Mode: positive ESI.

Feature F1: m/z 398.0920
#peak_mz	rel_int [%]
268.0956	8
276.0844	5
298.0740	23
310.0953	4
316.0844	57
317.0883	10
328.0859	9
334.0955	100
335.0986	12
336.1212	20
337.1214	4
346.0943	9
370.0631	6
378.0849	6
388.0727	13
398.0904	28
No confident match or formula. RT 5.6 min.

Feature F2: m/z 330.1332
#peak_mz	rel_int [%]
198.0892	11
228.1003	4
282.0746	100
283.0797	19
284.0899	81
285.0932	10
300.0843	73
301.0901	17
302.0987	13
The ion is C18H20NO5+. A better scan would help confirm this. RT 4.5 min.

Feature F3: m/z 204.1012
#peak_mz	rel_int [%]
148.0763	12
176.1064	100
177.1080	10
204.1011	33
C12H14NO2+; most likely C12H13NO2 as [M+H]+. No structure assigned. Class: Indoles and derivatives. RT 0.9 min.
Structure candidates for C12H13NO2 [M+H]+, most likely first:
  1-ethyl-5-hydroxy-2-methylindole-3-carbaldehyde, CCn1c(C)c(C=O)c2cc(O)ccc21: 37%
  other: 63%
Peaks:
  204.1011 C12H14NO2+ precursor
  176.1064 C11H14NO+ loss of CO
  148.0763 C9H10NO+ loss of C3H4O

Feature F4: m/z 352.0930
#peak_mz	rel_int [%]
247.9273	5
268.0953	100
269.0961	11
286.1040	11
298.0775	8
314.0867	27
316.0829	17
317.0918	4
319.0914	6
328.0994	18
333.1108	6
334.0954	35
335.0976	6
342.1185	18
[M+K]+ of C18H19NO4, probably Coumarin 314, CCOC(=O)c1cc2cc3c4c(c2oc1=O)CCCN4CCC3. Much of the strong signal is not assigned to this ion. RT 5.7 min.

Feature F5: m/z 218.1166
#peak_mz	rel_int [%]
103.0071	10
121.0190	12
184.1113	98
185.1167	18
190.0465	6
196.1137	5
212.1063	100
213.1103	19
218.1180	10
The ion is C13H16NO2+. A better scan would help confirm this. Much of the strong signal is not assigned to this ion. RT 5.5 min.

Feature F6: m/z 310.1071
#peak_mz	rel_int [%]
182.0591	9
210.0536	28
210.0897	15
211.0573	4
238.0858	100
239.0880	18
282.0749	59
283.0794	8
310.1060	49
Tentative composition C18H16NO4+. RT 2.9 min.
Peaks:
  310.1060 C18H16NO4+ precursor
  282.0749 C16H12NO4+ loss of C2H4
  238.0858 C15H12NO2+ loss of C3H4O2
  182.0591 C12H8NO+

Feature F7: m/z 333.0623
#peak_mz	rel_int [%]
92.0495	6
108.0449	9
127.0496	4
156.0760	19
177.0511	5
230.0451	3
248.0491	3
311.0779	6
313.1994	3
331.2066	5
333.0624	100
The ion is C12H14N4NaO4S+. A better scan would help confirm this. RT 3.9 min.

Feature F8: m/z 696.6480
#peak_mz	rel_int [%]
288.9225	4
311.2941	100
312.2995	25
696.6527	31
Tentative composition C43H86NO5+. RT 7.9 min.
Structure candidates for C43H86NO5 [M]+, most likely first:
  2-hydroxyethyl-methyl-bis(2-octadecanoyloxyethyl)azanium, CCCCCCCCCCCCCCCCCC(=O)OCC[N+](C)(CCO)CCOC(=O)CCCCCCCCCCCCCCCCC: 48%
  other: 52%
Peaks:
  696.6527 C43H86NO5+ precursor
  311.2941 C20H39O2+

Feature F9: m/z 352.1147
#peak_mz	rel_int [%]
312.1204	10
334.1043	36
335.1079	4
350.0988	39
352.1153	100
C18H19NNaO5+; most likely C18H19NO5 as [M+Na]+. No structure assigned. This ion alone may not settle the call. RT 4.6 min.
Peaks:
  352.1153 C18H19NNaO5+ precursor
  334.1043 C18H17NNaO4+ loss of H2O

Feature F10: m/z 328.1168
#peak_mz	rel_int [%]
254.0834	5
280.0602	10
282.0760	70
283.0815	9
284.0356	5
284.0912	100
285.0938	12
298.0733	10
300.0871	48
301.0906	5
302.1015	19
Tentative composition C18H18NO5+. A better scan would help confirm this. RT 4.6 min.
Peaks:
  302.1015 C16H16NO5+ loss of C2H2
  300.0871 C16H14NO5+ loss of C2H4
  298.0733 C16H12NO5+ loss of C2H6
  284.0912 C16H14NO4+ loss of C2H4O
  282.0760 C16H12NO4+ loss of C2H6O
  280.0602 C16H10NO4+ loss of C2H8O
  254.0834 C15H12NO3+ loss of C3H6O2

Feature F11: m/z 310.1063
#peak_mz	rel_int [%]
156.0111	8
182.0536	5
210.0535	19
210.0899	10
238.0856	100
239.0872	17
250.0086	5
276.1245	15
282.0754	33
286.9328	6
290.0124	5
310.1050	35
Tentative composition C18H16NO4+. This ion alone may not settle the call. RT 2.8 min.
Peaks:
  310.1050 C18H16NO4+ precursor
  282.0754 C16H12NO4+ loss of C2H4
  238.0856 C15H12NO2+ loss of C3H4O2

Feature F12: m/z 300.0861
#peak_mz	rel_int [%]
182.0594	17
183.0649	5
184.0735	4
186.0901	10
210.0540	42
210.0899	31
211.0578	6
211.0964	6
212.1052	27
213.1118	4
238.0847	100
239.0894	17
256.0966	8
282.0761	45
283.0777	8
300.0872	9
C16H14NO5+; most likely C16H13NO5 as [M+H]+. No structure assigned. RT 0.8 min.

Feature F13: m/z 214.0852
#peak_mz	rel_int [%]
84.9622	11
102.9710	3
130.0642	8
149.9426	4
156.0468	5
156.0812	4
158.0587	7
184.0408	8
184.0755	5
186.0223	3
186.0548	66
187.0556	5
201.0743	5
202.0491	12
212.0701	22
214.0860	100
C13H12NO2+; most likely C13H11NO2 as [M+H]+. No structure assigned. RT 1.0 min.
Structure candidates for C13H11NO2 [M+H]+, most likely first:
  O=Cc1cc2cccc3c2n(c1=O)CCC3: 32%
  other: 68%
Peaks:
  214.0860 C13H12NO2+ precursor
  186.0548 C11H8NO2+ loss of C2H4
  184.0755 C12H10NO+ loss of CH2O
  184.0408 C11H6NO2+ loss of C2H6
  156.0812 C11H10N+ loss of C2H2O2
  130.0642 C9H8N+ loss of C4H4O2

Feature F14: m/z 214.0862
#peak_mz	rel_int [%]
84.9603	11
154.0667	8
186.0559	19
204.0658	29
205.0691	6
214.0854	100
Tentative composition C13H12NO2+. RT 0.6 min.

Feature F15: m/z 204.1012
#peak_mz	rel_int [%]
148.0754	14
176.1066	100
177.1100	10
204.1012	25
C12H14NO2+; most likely C12H13NO2 as [M+H]+. No structure assigned. Class: Indoles and derivatives. RT 0.9 min.
Structure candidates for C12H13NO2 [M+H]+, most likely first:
  1-ethyl-5-hydroxy-2-methylindole-3-carbaldehyde, CCn1c(C)c(C=O)c2cc(O)ccc21: 37%
  other: 63%
Peaks:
  204.1012 C12H14NO2+ precursor
  176.1066 C11H14NO+ loss of CO
  148.0754 C9H10NO+ loss of C3H4O

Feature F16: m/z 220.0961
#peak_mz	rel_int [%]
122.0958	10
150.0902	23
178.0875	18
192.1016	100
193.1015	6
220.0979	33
Tentative composition C12H14NO3+. RT 0.5 min.
Peaks:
  220.0979 C12H14NO3+ precursor
  192.1016 C11H14NO2+ loss of CO
  178.0875 C10H12NO2+ loss of C2H2O
  122.0958 C8H12N+ loss of C4H2O3

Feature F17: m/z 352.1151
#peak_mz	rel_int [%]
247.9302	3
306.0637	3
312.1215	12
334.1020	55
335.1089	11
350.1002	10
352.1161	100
The ion is C18H19NNaO5+. This ion alone may not settle the call. RT 4.6 min.

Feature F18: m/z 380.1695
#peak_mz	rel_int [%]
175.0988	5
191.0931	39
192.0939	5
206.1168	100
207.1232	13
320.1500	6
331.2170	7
C19H26NO7+; most likely C19H25NO7 as [M+H]+. No structure assigned. RT 3.5 min.
Peaks:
  320.1500 C17H22NO5+ loss of C2H4O2
  207.1232 C9H19O5+
  206.1168 C12H16NO2+
  191.0931 C11H13NO2+•

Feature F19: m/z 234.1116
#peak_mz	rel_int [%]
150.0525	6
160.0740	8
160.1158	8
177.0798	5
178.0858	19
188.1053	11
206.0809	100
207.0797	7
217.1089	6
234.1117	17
Tentative composition C13H16NO3+. RT 1.2 min.
Peaks:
  234.1117 C13H16NO3+ precursor
  206.0809 C11H12NO3+ loss of C2H4
  178.0858 C10H12NO2+ loss of C3H4O

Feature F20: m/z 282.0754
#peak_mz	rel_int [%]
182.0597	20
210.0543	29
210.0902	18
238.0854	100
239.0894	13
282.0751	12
C16H12NO4+; most likely C16H11NO4 as [M+H]+. No structure assigned. RT 0.5 min.
Peaks:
  282.0751 C16H12NO4+ precursor
  238.0854 C15H12NO2+ loss of CO2
  210.0902 C14H12NO+ loss of C2O3
  210.0543 C13H8NO2+ loss of C3H4O2
  182.0597 C12H8NO+

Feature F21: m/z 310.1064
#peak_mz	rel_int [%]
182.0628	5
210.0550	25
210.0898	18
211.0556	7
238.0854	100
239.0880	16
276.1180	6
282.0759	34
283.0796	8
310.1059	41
Tentative composition C18H16NO4+. RT 2.8 min.
Peaks:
  310.1059 C18H16NO4+ precursor
  282.0759 C16H12NO4+ loss of C2H4
  238.0854 C15H12NO2+ loss of C3H4O2
  210.0550 C13H8NO2+

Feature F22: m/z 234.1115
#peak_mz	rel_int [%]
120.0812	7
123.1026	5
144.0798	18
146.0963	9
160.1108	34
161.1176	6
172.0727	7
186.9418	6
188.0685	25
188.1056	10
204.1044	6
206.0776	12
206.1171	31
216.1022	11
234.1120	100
Tentative composition C13H16NO3+. This spectrum alone may not be enough to confirm it. RT 0.3 min.

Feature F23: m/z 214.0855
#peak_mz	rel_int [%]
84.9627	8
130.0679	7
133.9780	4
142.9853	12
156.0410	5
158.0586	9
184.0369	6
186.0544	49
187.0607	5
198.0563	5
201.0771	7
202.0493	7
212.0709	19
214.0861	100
Tentative composition C13H12NO2+. This spectrum alone may not be enough to confirm it. RT 1.1 min.

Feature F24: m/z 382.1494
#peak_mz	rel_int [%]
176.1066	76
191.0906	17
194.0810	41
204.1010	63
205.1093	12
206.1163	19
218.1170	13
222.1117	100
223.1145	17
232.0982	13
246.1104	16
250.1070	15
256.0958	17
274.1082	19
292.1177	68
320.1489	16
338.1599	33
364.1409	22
C18H24NO8+; most likely C18H23NO8 as [M+H]+. No structure assigned. RT 3.4 min.
Peaks:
  364.1409 C18H22NO7+ loss of H2O
  338.1599 C17H24NO6+ loss of CO2
  320.1489 C17H22NO5+ loss of CH2O3
  292.1177 C15H18NO5+ loss of C3H6O3
  274.1082 C15H16NO4+
  256.0958 C15H14NO3+
  250.1070 C13H16NO4+
  232.0982 C13H14NO3+
  222.1117 C12H16NO3+
  218.1170 C13H16NO2+
  205.1093 C12H15NO2+•
  204.1010 C12H14NO2+
  194.0810 C10H12NO3+
  191.0906 C8H15O5+
  176.1066 C11H14NO+

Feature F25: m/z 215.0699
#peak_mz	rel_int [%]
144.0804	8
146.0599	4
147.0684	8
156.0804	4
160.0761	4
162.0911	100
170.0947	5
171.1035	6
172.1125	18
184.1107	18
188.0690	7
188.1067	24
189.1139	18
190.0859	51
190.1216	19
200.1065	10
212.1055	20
Probably not a sample metabolite as such: calcium adduct ion, CaC8H14N3Na+. RT 5.6 min.

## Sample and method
Instrument: impact
Preparation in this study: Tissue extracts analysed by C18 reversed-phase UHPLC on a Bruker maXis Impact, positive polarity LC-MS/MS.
Method: C18 RP-UHPLC positive maXis Impact
Run type: standard
Material: standard mix
